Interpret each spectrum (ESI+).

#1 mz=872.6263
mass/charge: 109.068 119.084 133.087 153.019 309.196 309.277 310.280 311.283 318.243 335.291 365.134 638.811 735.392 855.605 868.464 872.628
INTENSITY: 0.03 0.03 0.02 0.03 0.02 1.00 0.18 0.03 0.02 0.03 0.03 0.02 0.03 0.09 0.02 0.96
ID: Tentative composition C44H90NO15+. Confidence 0.50. Elutes at 7.6 min.
Fragment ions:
- m/z 309.277 C20H37O2+
- m/z 855.605 C44H87O15+
- m/z 872.628 C44H90NO15+ precursor
Ranked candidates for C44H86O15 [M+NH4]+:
- CCCCCCCCC=CCCCCCCCC(=O)OCCOCCOCCOCCOCCOCCOCCOCCOCCOCCOCCOCCOCCO (in silico) (22%)
- none of these (78%)

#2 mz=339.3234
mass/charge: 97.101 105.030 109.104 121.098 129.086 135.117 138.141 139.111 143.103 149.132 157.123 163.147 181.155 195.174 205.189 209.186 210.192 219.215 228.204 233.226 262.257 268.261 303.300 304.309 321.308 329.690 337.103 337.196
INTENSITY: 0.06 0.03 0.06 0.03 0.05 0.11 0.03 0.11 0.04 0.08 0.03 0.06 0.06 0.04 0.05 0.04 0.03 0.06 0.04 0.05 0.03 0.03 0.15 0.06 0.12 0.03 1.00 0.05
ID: Tentative composition C22H43O2+. This scan alone may not settle the call. Much of the strong signal is not assigned to this ion. Elutes at 7.6 min.

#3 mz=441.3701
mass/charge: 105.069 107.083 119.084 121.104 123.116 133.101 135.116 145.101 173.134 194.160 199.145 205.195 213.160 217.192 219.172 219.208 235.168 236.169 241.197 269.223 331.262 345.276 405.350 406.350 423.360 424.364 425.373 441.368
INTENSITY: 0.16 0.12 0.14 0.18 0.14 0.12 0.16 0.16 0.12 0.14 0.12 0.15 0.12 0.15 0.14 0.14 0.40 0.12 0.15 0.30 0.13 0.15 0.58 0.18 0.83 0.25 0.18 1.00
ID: Tentative composition C30H49O2+. Confidence 0.83. Elutes at 7.6 min.
Fragment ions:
- m/z 105.069 C8H9+
- m/z 107.083 C8H11+
- m/z 119.084 C9H11+
- m/z 123.116 C9H15+
- m/z 133.101 C10H13+
- m/z 135.116 C10H15+
- m/z 145.101 C11H13+
- m/z 173.134 C13H17+
- m/z 199.145 C15H19+
- m/z 205.195 C15H25+
- m/z 217.192 C16H25+
- m/z 219.172 C15H23O+
- m/z 219.208 C16H27+
- m/z 235.168 C15H23O2+
- m/z 269.223 C20H29+
- m/z 331.262 C22H35O2+
- m/z 345.276 C23H37O2+
- m/z 405.350 C30H45+
- m/z 423.360 C30H47O+
- m/z 441.368 C30H49O2+ precursor

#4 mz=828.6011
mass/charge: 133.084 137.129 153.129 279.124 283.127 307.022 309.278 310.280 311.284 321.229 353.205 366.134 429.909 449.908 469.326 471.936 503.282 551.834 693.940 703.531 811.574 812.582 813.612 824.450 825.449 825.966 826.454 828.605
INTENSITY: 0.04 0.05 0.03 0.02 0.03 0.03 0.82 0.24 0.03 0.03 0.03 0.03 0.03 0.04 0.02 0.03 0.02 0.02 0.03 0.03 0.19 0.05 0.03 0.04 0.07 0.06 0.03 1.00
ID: [M+NH4]+ of C42H82O14; a weak lead is CCCCCCCCC=CCCCCCCCC(=O)OCCOCCOCCOCCOCCOCCOCCOCCOCCOCCOCCOCCO or something close to it. This scan alone may not settle the call. Confidence 0.52. Elutes at 7.6 min.
Fragment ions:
- m/z 133.084 C6H13O3+
- m/z 309.278 C20H37O2+
- m/z 811.574 C42H83O14+
- m/z 828.605 C42H86NO14+ precursor
Ranked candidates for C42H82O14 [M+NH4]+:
- CCCCCCCCC=CCCCCCCCC(=O)OCCOCCOCCOCCOCCOCCOCCOCCOCCOCCOCCOCCO (52%)
- CCCCCCCCC=CCCCCCCCC(=O)C(O)COCCOCCOCCOCCOCCOCCOCCOCCOCCOCCOCCO (4%)
- none of these (44%)

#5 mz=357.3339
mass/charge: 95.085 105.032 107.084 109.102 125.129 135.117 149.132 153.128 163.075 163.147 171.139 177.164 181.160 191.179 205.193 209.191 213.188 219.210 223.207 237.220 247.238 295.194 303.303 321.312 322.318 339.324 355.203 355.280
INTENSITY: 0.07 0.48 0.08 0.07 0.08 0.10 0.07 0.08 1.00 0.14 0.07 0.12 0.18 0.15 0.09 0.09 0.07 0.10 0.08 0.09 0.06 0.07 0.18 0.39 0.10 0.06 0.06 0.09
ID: C22H45O3+; most likely C22H44O3 as [M+H]+. No structure assigned. Elutes at 7.6 min.

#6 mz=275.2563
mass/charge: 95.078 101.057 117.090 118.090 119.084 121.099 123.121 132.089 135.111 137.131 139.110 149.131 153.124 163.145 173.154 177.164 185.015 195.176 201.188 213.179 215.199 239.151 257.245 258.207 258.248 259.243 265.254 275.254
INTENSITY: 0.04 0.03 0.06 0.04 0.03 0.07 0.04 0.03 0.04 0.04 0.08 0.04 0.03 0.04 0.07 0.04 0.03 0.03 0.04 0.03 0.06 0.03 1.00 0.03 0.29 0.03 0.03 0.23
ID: Tentative composition C16H35O3+. Another ion of the same compound would help confirm this. Confidence 0.56. Elutes at 7.6 min.
Fragment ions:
- m/z 117.090 C6H13O2+
- m/z 121.099 C9H13+
- m/z 139.110 C9H15O+
- m/z 173.154 C10H21O2+
- m/z 177.164 C13H21+
- m/z 215.199 C13H27O2+
- m/z 257.245 C16H33O2+
- m/z 275.254 C16H35O3+ precursor

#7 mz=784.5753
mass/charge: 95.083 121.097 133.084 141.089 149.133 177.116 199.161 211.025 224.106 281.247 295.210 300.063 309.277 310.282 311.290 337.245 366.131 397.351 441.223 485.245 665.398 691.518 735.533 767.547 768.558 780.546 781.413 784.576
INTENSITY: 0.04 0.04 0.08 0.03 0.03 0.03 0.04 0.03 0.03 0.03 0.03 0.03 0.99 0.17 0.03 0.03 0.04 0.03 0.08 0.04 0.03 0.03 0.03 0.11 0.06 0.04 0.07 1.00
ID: C40H82NO13+; most likely C40H78O13 as [M+NH4]+. No structure assigned. Confidence 0.74. Elutes at 7.6 min.
Fragment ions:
- m/z 95.083 C7H11+
- m/z 133.084 C6H13O3+
- m/z 309.277 C20H37O2+
- m/z 767.547 C40H79O13+
- m/z 784.576 C40H82NO13+ precursor
Ranked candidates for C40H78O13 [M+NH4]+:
- CCCCCCCCC=CCCCCCCCC(=O)OCCOCCOCCOCCOCCOCCOCCOCCOCCOCCOCCO (in silico) (20%)
- none of these (80%)

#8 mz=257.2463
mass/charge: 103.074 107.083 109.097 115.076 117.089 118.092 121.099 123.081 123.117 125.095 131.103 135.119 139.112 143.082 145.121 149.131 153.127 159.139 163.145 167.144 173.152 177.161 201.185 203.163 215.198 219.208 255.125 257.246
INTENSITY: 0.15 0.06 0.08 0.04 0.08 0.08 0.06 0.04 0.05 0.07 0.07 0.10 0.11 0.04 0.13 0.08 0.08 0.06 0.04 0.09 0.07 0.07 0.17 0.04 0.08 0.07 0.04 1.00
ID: Tentative composition C16H33O2+. Class: Fatty Acyls. Confidence 0.90. Elutes at 7.7 min.
Fragment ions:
- m/z 103.074 C5H11O2+
- m/z 107.083 C8H11+
- m/z 115.076 C6H11O2+
- m/z 117.089 C6H13O2+
- m/z 121.099 C9H13+
- m/z 123.117 C9H15+
- m/z 125.095 C8H13O+
- m/z 139.112 C9H15O+
- m/z 145.121 C8H17O2+
- m/z 159.139 C9H19O2+
- m/z 173.152 C10H21O2+
- m/z 177.161 C13H21+
- m/z 201.185 C12H25O2+
- m/z 215.198 C13H27O2+
- m/z 257.246 C16H33O2+ precursor
Ranked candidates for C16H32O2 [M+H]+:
- Methyl pentadecanoate, CCCCCCCCCCCCCCC(=O)OC (25%)
- none of these (75%)

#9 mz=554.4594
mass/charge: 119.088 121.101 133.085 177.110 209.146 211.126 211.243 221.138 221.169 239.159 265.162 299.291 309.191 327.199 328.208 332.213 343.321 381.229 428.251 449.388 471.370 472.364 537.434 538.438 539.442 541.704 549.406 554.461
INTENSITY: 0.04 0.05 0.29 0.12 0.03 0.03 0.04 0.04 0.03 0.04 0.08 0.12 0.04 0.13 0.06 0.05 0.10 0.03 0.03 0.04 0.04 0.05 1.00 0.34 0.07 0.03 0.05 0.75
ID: [M+NH4]+ of C29H60O8; a weak lead is CCCCCCCCCCCCCCCOCCOCCOCCOCCOCCOCCOCCO or something close to it. Class: Organooxygen compounds. Confidence 0.62. Elutes at 7.7 min.
Fragment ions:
- m/z 121.101 C9H13+
- m/z 265.162 C12H25O6+
- m/z 299.291 C19H39O2+
- m/z 327.199 C14H31O8+
- m/z 537.434 C29H61O8+
- m/z 554.461 C29H64NO8+ precursor
Ranked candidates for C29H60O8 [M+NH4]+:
- CCCCCCCCCCCCCCCOCCOCCOCCOCCOCCOCCOCCO (62%)
- none of these (38%)

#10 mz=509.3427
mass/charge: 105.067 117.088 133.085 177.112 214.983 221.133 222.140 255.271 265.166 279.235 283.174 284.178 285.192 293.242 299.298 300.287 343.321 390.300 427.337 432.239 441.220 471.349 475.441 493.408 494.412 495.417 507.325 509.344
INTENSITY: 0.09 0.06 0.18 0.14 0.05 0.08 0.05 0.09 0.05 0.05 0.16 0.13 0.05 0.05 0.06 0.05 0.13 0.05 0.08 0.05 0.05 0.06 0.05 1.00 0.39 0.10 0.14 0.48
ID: Composition C27H50NaO7+; not identified further. Another ion of the same compound would help confirm this. Much of the strong signal is not assigned to this ion. Elutes at 7.7 min.

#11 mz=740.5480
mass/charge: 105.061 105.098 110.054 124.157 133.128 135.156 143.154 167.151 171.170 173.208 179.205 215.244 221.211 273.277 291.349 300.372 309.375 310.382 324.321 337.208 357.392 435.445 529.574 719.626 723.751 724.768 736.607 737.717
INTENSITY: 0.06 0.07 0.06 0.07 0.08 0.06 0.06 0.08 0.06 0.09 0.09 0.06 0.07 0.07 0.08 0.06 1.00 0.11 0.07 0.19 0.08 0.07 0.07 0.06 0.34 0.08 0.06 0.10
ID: Tentative composition C38H78NO12+. This scan alone may not settle the call. Much of the strong signal is not assigned to this ion. Elutes at 7.7 min.

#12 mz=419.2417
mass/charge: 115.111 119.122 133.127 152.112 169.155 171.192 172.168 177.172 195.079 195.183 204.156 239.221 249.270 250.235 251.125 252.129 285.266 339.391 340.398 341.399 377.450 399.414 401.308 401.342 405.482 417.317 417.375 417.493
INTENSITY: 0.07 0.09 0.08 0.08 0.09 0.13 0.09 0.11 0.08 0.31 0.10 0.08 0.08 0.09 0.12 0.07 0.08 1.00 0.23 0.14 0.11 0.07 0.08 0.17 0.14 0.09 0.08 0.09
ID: Tentative composition C19H40NaO6S+. Another ion of the same compound would help confirm this. Much of the strong signal is not assigned to this ion. Elutes at 7.7 min.

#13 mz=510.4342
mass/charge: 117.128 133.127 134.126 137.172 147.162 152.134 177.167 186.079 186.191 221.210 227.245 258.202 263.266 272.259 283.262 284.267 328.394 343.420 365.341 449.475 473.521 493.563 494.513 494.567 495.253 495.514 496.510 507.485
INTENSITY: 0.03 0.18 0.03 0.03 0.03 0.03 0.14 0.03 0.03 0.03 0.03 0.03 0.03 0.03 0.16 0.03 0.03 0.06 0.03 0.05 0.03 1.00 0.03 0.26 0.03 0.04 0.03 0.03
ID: Composition C27H60NO7+; not identified further. This scan alone may not settle the call. Much of the strong signal is not assigned to this ion. Elutes at 7.7 min.

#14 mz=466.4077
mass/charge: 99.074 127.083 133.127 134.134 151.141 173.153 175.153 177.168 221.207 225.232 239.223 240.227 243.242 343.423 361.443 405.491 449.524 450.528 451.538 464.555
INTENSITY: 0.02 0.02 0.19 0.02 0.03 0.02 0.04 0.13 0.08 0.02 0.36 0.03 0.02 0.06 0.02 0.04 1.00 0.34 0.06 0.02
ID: Tentative composition C25H56NO6+. This scan alone may not settle the call. Much of the strong signal is not assigned to this ion. Elutes at 7.7 min.

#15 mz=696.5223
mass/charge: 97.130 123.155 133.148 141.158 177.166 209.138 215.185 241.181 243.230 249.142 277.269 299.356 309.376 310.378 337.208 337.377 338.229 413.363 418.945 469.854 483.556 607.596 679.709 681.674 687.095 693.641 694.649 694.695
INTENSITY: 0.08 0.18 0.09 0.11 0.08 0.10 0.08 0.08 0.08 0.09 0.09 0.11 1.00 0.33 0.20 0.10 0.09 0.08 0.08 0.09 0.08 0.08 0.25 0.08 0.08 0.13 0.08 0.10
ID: Composition C36H74NO11+; not identified further. This scan alone may not settle the call. Much of the strong signal is not assigned to this ion. Elutes at 7.7 min.

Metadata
Organism or sample type: Homo sapiens
MS platform: maXis
Material: skin swab
Title: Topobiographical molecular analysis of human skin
